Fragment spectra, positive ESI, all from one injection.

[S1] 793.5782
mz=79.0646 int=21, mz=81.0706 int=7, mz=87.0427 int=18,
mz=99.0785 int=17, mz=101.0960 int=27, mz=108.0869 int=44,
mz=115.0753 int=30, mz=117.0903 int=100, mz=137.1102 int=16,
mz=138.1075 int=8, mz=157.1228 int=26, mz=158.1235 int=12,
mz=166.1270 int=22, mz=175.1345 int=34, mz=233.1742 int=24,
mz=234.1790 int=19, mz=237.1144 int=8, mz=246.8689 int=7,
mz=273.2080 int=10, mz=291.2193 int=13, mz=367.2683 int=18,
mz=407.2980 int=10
Fragments with one fitting formula: 157.1228 C9H17O2+, 115.0753 C6H11O2+, 101.0960 C6H13O+. tR 8.7 min.

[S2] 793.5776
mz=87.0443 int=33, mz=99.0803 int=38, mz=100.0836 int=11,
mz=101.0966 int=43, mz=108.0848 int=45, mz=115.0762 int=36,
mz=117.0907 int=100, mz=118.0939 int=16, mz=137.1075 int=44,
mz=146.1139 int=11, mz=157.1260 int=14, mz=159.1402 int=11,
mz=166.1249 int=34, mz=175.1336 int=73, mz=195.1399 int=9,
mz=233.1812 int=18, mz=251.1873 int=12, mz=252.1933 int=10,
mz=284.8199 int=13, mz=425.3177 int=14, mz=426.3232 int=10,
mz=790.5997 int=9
Fragments with one fitting formula: 137.1075 C8H13N2+, 117.0907 C6H13O2+, 101.0966 C6H13O+, 99.0803 C6H11O+, 87.0443 C4H7O2+. tR 8.7 min.

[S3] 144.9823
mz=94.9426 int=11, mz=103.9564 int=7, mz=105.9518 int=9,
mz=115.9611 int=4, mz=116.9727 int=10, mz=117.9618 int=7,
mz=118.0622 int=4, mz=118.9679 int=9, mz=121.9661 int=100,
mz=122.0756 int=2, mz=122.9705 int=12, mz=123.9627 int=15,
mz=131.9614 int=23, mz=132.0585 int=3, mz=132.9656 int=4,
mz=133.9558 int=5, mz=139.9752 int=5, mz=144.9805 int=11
Reads as inorganic or metal-containing ion. tR 8.7 min.

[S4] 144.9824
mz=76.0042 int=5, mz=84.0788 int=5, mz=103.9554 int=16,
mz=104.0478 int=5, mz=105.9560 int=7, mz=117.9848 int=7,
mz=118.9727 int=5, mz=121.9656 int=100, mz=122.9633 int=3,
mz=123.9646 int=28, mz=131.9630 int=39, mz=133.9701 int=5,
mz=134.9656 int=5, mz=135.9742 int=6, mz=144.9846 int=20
Reads as inorganic or metal-containing ion. tR 8.7 min.

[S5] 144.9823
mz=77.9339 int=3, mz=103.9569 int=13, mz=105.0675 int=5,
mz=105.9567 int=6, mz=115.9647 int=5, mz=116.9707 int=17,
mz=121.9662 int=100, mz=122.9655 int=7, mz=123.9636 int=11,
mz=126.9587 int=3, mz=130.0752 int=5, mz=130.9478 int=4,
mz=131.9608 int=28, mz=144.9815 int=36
Reads as inorganic or metal-containing ion. tR 8.8 min.

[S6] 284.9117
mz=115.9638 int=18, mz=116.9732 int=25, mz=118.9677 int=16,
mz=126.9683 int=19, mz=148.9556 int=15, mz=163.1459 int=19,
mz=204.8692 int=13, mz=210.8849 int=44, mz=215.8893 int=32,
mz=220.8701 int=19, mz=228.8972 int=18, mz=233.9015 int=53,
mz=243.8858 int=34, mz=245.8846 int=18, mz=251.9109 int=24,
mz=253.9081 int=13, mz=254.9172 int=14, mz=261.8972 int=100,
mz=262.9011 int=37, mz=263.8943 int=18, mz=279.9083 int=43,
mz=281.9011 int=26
Reads as inorganic or metal-containing ion. tR 8.8 min.

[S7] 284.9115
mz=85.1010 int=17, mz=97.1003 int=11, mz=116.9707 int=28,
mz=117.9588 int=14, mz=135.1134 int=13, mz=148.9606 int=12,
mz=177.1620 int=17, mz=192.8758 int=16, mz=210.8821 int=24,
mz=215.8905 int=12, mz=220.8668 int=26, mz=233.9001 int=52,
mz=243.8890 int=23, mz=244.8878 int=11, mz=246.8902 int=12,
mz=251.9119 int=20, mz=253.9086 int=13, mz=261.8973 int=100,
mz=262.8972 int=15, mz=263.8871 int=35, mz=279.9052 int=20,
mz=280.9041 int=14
Reads as inorganic or metal-containing ion. tR 8.8 min.

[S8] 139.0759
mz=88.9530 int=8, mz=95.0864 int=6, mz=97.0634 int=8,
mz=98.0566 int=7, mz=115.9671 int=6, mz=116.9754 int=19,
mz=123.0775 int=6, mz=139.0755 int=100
Likely formula C8H10O2 ([M+H]+, ion C8H11O2+). tR 8.8 min.

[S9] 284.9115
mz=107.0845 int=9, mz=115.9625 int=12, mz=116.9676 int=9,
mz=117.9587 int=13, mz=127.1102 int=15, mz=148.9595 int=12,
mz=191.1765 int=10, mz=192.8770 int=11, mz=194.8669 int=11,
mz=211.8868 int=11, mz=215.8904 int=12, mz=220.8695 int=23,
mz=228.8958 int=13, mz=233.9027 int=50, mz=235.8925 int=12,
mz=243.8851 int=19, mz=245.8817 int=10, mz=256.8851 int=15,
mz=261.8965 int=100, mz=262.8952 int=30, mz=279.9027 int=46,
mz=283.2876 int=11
Reads as inorganic or metal-containing ion. tR 8.8 min.

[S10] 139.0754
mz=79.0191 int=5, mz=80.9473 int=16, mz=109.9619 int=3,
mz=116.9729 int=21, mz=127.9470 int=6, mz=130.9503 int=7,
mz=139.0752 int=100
Best ion formula, uncertain: C8H11O2+. A better scan would help confirm this. tR 8.8 min.

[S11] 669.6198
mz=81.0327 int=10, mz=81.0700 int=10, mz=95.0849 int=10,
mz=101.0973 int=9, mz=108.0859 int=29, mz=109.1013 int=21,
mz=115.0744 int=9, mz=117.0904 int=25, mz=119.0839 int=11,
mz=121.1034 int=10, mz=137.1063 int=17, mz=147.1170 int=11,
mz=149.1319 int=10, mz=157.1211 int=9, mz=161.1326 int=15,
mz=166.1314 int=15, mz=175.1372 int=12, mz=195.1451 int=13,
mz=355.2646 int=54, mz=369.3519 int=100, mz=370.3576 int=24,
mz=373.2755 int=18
Tentative formulas, best first: C45H81O3+, score 0.18. Fragments with one fitting formula: 161.1326 C12H17+, 147.1170 C11H15+, 109.1013 C8H13+, 81.0700 C6H9+. tR 8.8 min.

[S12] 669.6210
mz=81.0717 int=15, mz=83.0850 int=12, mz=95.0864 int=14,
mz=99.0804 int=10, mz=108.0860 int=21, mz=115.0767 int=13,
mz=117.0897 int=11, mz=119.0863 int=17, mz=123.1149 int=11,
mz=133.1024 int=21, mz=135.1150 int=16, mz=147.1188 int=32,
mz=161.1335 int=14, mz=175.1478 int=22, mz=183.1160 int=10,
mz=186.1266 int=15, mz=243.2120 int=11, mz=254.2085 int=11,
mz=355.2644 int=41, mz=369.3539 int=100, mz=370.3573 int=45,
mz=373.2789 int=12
Fragments with one fitting formula: 99.0804 C6H11O+. tR 8.9 min.

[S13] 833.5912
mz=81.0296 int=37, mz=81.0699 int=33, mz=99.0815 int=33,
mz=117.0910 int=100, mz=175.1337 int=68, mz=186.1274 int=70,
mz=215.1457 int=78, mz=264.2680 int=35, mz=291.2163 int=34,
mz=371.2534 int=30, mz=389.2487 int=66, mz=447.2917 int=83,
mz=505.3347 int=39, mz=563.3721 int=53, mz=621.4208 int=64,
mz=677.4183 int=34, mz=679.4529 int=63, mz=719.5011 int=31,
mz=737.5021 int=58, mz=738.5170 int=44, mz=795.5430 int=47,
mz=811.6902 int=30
Fragments with one fitting formula: 117.0910 C6H13O2+, 81.0699 C6H9+. tR 8.9 min.

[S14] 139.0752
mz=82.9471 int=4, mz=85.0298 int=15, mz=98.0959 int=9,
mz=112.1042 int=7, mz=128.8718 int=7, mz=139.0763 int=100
Best ion formula, uncertain: C8H11O2+. A better scan would help confirm this. tR 8.9 min.

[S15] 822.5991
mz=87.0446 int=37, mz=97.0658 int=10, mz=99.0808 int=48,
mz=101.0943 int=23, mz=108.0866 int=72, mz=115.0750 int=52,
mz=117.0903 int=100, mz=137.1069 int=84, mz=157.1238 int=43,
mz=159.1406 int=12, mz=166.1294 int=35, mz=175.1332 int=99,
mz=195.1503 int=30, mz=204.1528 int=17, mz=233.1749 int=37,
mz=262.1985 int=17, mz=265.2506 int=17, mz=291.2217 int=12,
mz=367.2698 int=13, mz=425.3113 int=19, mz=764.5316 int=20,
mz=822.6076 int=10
Fragments with one fitting formula: 137.1069 C8H13N2+, 115.0750 C6H11O2+, 99.0808 C6H11O+, 87.0446 C4H7O2+. tR 8.9 min.

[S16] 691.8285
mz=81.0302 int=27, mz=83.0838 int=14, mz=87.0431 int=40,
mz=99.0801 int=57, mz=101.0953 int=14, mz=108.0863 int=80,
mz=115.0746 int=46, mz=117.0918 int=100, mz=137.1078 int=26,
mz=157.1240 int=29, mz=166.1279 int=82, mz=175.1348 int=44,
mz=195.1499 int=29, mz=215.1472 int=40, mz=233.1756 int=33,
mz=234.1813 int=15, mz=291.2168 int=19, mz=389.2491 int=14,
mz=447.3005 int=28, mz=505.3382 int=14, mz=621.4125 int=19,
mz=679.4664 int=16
Fragments with one fitting formula: 137.1078 C8H13N2+, 99.0801 C6H11O+. tR 8.9 min.

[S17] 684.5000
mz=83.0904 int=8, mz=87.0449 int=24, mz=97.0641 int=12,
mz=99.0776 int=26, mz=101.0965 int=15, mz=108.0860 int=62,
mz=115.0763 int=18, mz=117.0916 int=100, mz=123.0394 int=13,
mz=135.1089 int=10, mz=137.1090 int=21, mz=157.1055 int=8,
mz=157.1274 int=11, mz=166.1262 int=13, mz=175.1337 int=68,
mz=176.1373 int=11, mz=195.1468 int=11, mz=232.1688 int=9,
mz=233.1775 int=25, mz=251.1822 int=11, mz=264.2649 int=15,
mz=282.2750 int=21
Fragments with one fitting formula: 117.0916 C6H13O2+, 101.0965 C6H13O+. tR 8.9 min.

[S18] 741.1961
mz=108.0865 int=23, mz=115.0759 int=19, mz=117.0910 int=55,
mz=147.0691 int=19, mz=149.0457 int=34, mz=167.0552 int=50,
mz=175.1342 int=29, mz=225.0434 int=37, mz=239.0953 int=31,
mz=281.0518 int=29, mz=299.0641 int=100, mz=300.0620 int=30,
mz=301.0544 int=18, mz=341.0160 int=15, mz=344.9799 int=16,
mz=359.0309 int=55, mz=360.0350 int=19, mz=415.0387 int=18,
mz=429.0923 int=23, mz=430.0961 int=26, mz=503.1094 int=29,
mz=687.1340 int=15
Fragments with one fitting formula: 149.0457 C6H5N4O+, 117.0910 C6H13O2+, 115.0759 C6H11O2+. tR 9.0 min.

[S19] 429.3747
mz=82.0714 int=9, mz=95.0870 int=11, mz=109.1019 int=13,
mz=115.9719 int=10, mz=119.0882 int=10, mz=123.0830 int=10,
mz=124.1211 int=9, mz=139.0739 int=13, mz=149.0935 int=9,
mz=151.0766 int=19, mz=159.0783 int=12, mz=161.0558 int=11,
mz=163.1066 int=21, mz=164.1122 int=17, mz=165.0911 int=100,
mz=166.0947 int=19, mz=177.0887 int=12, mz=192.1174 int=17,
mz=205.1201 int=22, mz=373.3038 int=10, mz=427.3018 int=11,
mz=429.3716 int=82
The ion is C29H49O2+. A better scan would help confirm this. tR 9.0 min.

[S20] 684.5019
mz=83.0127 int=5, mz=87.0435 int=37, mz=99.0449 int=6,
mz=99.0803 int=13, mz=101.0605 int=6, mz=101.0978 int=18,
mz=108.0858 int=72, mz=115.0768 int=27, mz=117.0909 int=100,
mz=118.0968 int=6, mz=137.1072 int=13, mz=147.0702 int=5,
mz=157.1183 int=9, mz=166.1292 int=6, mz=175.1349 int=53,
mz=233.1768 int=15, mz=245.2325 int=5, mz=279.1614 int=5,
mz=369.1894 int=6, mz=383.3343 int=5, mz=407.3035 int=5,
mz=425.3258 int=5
Fragments with one fitting formula: 137.1072 C8H13N2+, 117.0909 C6H13O2+, 99.0803 C6H11O+, 87.0435 C4H7O2+. tR 9.0 min.

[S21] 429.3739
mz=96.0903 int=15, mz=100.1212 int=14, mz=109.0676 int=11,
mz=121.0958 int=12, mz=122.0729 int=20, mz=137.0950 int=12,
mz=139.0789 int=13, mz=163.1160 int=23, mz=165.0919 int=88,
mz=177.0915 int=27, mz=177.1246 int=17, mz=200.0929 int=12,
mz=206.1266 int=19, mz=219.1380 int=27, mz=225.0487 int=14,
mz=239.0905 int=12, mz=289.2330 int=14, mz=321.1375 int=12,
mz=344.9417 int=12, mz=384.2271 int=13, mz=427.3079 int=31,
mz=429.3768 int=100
Unknown. tR 9.0 min.

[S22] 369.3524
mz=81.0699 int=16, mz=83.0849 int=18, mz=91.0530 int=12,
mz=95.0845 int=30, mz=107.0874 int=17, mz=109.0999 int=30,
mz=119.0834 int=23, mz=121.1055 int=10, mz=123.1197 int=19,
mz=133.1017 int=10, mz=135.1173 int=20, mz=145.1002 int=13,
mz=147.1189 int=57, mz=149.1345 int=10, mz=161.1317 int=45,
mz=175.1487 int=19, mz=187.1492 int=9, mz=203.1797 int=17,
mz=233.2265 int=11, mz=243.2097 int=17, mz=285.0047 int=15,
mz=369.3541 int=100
Fragments with one fitting formula: 135.1173 C10H15+, 133.1017 C10H13+, 81.0699 C6H9+. tR 9.0 min.

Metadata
Source: Homo sapiens
Acquired on: maXis
Clinical group: rotavirus vaccine responder
Treatment: antibiotic use: <1 month
Cesarean delivery: No
Material: stool
Extract: 90% ethanol
Project: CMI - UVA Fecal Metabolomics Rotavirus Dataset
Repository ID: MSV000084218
